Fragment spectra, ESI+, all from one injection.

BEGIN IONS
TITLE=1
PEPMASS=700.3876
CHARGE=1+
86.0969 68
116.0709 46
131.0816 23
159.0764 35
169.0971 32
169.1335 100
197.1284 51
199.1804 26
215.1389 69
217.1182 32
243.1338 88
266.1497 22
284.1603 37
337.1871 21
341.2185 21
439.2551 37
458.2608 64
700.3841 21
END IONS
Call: Low-mass fragments fit 169.1335 C9H17N2O+, 169.0971 C8H13N2O2+, 159.0764 C6H11N2O3+, 131.0816 C5H11N2O2+, 116.0709 C5H10NO2+. Formula candidates: C40H51FN5O5+ 0.31. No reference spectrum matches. RT 219 s.

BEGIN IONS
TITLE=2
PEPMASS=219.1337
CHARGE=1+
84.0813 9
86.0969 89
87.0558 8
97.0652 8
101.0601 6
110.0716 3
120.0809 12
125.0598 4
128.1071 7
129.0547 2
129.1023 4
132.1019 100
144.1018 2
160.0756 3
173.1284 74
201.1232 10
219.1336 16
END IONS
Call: Likely Serylleucine, CC(C)CC(NC(=O)C(N)CO)C(=O)O or a close isomer (C9H18N2O4, [M+H]+). Class: Carboxylic acids and derivatives. RT 75 s.
Candidates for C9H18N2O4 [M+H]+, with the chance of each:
  Serylleucine, CC(C)CC(NC(=O)C(N)CO)C(=O)O, p=70%
  Ser-Ile, CCC(C)C(NC(=O)C(N)CO)C(=O)O, p=5%
  none of these, p=25%
Peaks:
  84.0813: C5H10N+
  86.0969: C5H12N+
  87.0558: C3H7N2O+
  97.0652: C6H9O+
  101.0601: C5H9O2+
  125.0598: C7H9O2+ (C2H10N2O2 lost)
  128.1071: C7H14NO+ (C2H5NO3 lost)
  132.1019: C6H14NO2+ (C3H5NO2 lost)
  173.1284: C8H17N2O2+ (CH2O2 lost)
  201.1232: C9H17N2O3+ (H2O lost)
  219.1336: C9H19N2O4+ precursor

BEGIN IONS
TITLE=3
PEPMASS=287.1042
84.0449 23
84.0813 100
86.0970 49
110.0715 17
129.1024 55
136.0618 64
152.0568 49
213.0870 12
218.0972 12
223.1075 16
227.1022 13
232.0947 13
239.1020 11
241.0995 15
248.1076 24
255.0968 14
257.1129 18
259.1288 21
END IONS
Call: Mass differences fit CH2O2 to 241.0995, CH4S to 239.1020. Low-mass fragments fit 136.0618 C5H6N5+. Commonly read as 136.0618 (protonated adenine), though other structures fit. No confident formula. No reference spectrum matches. RT 37 s.

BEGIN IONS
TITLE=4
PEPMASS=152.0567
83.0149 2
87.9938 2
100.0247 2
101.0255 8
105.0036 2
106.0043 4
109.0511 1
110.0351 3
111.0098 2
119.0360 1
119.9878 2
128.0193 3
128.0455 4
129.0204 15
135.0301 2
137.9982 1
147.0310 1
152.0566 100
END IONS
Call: Composition C5H6N5O+; not identified further. RT 45 s.

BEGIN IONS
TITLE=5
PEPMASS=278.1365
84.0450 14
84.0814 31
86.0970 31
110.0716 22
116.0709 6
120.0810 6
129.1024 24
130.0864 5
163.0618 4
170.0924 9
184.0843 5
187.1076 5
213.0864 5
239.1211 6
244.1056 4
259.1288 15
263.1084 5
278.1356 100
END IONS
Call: Low-mass fragments fit 170.0924 C7H12N3O2+, 130.0864 C6H12NO2+, 116.0709 C5H10NO2+, 110.0716 C5H8N3+. Commonly read as 110.0716 (histidine immonium), though other structures fit. No confident formula. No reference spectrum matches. RT 39 s.

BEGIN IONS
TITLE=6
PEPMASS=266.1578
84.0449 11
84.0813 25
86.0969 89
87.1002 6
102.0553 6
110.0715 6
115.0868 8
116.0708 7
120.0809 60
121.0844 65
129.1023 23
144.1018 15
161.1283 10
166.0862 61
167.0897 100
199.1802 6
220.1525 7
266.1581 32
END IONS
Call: Likely formula C14H20N2O3 ([M+H]+, ion C14H21N2O3+). The selected precursor is its M+1 isotope peak. RT 179 s.

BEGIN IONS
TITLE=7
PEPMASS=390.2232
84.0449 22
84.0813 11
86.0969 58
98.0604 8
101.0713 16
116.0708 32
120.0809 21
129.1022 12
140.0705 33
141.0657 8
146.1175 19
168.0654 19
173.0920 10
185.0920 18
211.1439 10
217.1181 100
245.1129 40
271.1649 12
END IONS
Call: Best ion formula, uncertain: C17H32N3O7+. RT 262 s.
Peaks:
  84.0449: C4H6NO+
  84.0813: C5H10N+
  86.0969: C5H12N+
  98.0604: C5H8NO+
  101.0713: C4H9N2O+
  116.0708: C5H10NO2+
  140.0705: C7H10NO2+
  141.0657: C6H9N2O2+
  146.1175: C7H16NO2+
  168.0654: C8H10NO3+
  173.0920: C7H13N2O3+
  185.0920: C8H13N2O3+
  211.1439: C11H19N2O2+
  217.1181: C9H17N2O4+
  245.1129: C10H17N2O5+
  271.1649: C13H23N2O4+

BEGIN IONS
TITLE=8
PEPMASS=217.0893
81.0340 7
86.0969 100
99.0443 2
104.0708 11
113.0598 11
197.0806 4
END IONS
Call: Low-mass fragments fit 113.0598 C6H9O2+. No confident formula. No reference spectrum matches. RT 146 s.

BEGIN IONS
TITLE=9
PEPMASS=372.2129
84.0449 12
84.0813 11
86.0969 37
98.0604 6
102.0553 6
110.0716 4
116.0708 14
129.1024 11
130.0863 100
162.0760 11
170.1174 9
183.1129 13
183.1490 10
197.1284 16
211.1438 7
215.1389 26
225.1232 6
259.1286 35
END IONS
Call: Likely formula C17H29N3O6 ([M+H]+, ion C17H30N3O6+). RT 217 s.
Peaks:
  84.0449: C4H6NO+
  84.0813: C5H10N+
  86.0969: C5H12N+
  98.0604: C5H8NO+
  102.0553: C4H8NO2+
  110.0716: C5H8N3+
  116.0708: C5H10NO2+
  130.0863: C6H12NO2+
  162.0760: C6H12NO4+
  170.1174: C9H16NO2+
  183.1129: C9H15N2O2+
  183.1490: C10H19N2O+
  197.1284: C10H17N2O2+
  211.1438: C11H19N2O2+
  215.1389: C10H19N2O3+
  225.1232: C11H17N2O3+
  259.1286: C11H19N2O5+

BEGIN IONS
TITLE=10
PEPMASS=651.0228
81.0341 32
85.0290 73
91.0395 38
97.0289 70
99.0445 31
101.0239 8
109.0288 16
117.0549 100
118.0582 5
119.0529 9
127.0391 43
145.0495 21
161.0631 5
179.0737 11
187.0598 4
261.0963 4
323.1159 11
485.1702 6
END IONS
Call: Low-mass fragments fit 145.0495 C6H9O4+, 127.0391 C6H7O3+, 117.0549 C5H9O3+, 109.0288 C6H5O2+. No confident formula. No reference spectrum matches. RT 31 s.

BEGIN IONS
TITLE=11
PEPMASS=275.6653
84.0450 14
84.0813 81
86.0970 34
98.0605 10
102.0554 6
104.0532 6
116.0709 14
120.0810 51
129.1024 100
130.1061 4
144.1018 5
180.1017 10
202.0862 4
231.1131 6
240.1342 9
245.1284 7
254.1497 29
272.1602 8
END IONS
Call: No confident formula. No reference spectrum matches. RT 239 s.

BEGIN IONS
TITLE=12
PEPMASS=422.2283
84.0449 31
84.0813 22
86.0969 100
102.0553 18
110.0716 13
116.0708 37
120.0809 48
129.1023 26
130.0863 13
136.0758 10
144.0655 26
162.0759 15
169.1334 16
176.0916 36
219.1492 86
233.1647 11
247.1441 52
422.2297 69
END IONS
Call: Best ion formula, uncertain: C21H32N3O6+. RT 267 s.
Peaks:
  84.0449: C4H6NO+
  84.0813: C5H10N+
  86.0969: C5H12N+
  102.0553: C4H8NO2+
  110.0716: C5H8N3+
  116.0708: C5H10NO2+
  130.0863: C6H12NO2+
  136.0758: C8H10NO+
  144.0655: C6H10NO3+
  162.0759: C6H12NO4+
  169.1334: C9H17N2O+
  176.0916: C7H14NO4+
  219.1492: C13H19N2O+
  233.1647: C14H21N2O+
  247.1441: C14H19N2O2+
  422.2297: C21H32N3O6+ precursor

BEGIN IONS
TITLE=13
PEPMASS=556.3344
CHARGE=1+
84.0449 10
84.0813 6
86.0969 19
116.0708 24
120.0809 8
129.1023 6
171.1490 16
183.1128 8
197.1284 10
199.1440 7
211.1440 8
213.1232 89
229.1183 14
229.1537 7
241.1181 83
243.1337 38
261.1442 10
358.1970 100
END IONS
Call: Low-mass fragments fit 171.1490 C9H19N2O+, 116.0708 C5H10NO2+. Formula candidates: C26H46N5O8+ 0.10. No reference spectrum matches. RT 244 s.

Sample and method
Source given for the study: environmental samples
Mass spectrometer: Q Exactive
This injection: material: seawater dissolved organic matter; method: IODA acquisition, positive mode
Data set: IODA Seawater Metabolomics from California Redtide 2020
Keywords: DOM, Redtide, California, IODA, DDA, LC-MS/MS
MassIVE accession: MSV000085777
